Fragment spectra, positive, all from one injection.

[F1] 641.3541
83.0847 (7, C6H11+), 86.0935 (6), 108.0792 (9), 120.0811 (5, C8H10N+), 126.0910 (25, C7H12NO+), 136.0719 (10, C3H10N3O3+), 148.0731 (7), 150.0896 (29, C7H10N4+•), 166.0845 (6), 168.1003 (41, C9H14NO2+), 178.0867 (17), 180.1025 (8), 182.0829 (6), 196.0971 (21), 197.1028 (5), 214.1100 (6), 227.1180 (5, C14H15N2O+), 273.1248 (12), 275.1763 (9), 285.1244 (6), 286.1375 (5, C12H20N3O5+), 287.1388 (38, C16H19N2O3+), 293.1883 (6, C21H25O+), 303.1703 (25, C17H23N2O3+), 317.1531 (5, C22H21O2+), 319.1657 (5), 321.1805 (100, C17H25N2O4+), 322.1863 (21), 345.1421 (30, C18H21N2O5+), 346.1556 (39, C26H20N+), 347.1596 (28, C18H23N2O5+), 412.2226 (16), 471.2371 (16, C27H35O7+), 472.2467 (40), 473.2474 (10), 516.2261 (6)
Interpretation: Ion C34H49N4O8+, likely [2M+H]+ of C17H24N2O4; structure open. Another ion of the same compound would help confirm this. Elutes at 170 s.

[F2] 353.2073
124.0752 (7, C7H10NO+), 126.0920 (4), 136.0749 (59, C8H10NO+), 137.0769 (5), 138.0882 (4), 164.0701 (100, C9H10NO2+), 165.0715 (11), 182.0805 (93, C9H12NO3+), 183.0839 (8)
Interpretation: Best ion formula, uncertain: C18H29N2O5+. Elutes at 170 s.

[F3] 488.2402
138.0529 (6), 162.0883 (4), 182.0797 (4, C9H12NO3+), 182.0964 (4, C13H12N+), 197.1105 (6), 199.1198 (6), 211.0854 (5, C13H11N2O+), 285.1257 (11), 286.1339 (5), 299.1365 (4, C17H19N2O3+), 305.1437 (5), 317.1487 (12, C17H21N2O4+), 345.1440 (100, C18H21N2O5+), 346.1416 (12, C22H20NO3+), 347.1470 (5), 470.2305 (6), 488.2372 (13, C25H34N3O7+ precursor)
Interpretation: Best ion formula, uncertain: C25H34N3O7+. A better scan would help confirm this. Elutes at 171 s.

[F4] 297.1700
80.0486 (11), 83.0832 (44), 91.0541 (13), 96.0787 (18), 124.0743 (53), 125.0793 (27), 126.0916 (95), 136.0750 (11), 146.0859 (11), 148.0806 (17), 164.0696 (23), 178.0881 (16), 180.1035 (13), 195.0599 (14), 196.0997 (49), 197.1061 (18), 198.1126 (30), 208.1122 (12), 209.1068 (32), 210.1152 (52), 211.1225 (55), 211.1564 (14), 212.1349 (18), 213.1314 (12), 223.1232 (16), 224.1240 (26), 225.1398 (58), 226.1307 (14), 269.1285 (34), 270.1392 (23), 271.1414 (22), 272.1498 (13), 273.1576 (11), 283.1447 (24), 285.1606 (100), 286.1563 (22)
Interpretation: Best ion formula, uncertain: C17H21N4O+. A better scan would help confirm this. Elutes at 171 s.

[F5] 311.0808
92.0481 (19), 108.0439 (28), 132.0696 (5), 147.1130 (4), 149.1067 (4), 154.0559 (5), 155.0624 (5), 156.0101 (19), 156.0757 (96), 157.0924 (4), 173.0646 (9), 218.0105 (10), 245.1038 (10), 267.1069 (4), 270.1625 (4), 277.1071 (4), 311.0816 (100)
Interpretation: By mass alone: 156.0757 C6H10N3O2+. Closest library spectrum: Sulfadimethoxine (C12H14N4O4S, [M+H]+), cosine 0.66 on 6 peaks; too weak to name it. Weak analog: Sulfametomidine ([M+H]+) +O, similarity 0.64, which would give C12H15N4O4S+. Elutes at 172 s.

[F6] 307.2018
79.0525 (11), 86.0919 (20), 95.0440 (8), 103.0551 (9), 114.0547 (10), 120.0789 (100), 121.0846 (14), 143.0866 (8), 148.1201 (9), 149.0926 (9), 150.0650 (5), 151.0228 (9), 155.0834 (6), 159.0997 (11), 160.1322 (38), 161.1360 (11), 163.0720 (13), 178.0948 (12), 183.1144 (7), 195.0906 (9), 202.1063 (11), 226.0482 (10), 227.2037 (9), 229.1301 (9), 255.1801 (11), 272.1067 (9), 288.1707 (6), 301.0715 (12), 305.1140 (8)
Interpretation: Best ion formula, uncertain: C17H27N2O3+. Elutes at 173 s.

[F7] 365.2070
94.0660 (14), 95.0834 (5), 106.0628 (9), 118.0632 (5), 120.0829 (5), 122.0600 (9, C7H8NO+), 124.0743 (9, C7H10NO+), 128.0609 (6), 129.0705 (7), 132.0826 (8), 134.0617 (18), 135.0695 (14), 136.0732 (20), 138.0916 (9, C8H12NO+), 148.0744 (37, C9H10NO+), 150.0539 (46, C8H8NO2+), 152.0703 (8, C8H10NO2+), 160.1369 (6), 164.0695 (9, C9H10NO2+), 166.0841 (100), 167.0896 (9), 182.0815 (8), 194.0809 (19, C10H12NO3+), 195.0824 (5), 203.1567 (9), 231.1497 (26), 238.1057 (77, C12H16NO4+), 239.1135 (5), 240.1209 (5, C12H18NO4+), 242.1163 (5), 273.1577 (46, C16H21N2O2+), 274.1526 (5), 283.1335 (7), 291.1670 (33), 301.1584 (19), 319.1708 (7)
Interpretation: Best ion formula, uncertain: C19H29N2O5+. A better scan would help confirm this. Elutes at 173 s.

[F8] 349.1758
120.0431 (7, C7H6NO+), 138.0894 (5), 154.0757 (5), 155.0685 (5, C8H11O3+), 169.0845 (6, C9H13O3+), 170.0945 (7), 171.0885 (7), 171.1053 (6), 186.0913 (7, C12H12NO+), 189.0997 (7), 197.0737 (7), 198.0846 (8), 199.0860 (7, C12H11N2O+), 211.0884 (6), 212.1020 (19, C11H16O4+•), 213.0707 (7), 213.0993 (8), 214.1200 (13), 226.0753 (9), 227.0836 (5), 229.0974 (9), 229.1337 (34, C14H17N2O+), 230.1360 (11), 240.0942 (8), 241.0982 (13), 243.1077 (7), 255.1112 (8, C15H15N2O2+), 257.1287 (85, C15H17N2O2+), 258.1323 (15), 283.1068 (30, C16H15N2O3+), 284.1076 (8), 285.1195 (9), 285.1864 (6), 301.1223 (16), 303.1337 (100, C16H19N2O4+), 304.1378 (16)
Interpretation: Ion C18H25N2O5+, likely [M+H]+ of C18H24N2O5; structure open. A better scan would help confirm this. Elutes at 174 s.

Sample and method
Species: Homo sapiens
Mass spectrometer: maXis
Extract: methanol-water (1:1)
Material: feces
Method: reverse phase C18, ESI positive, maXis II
Clinical group: healthy
Data set: twin study
Tags: fecal, NAFLD, twins
Accession: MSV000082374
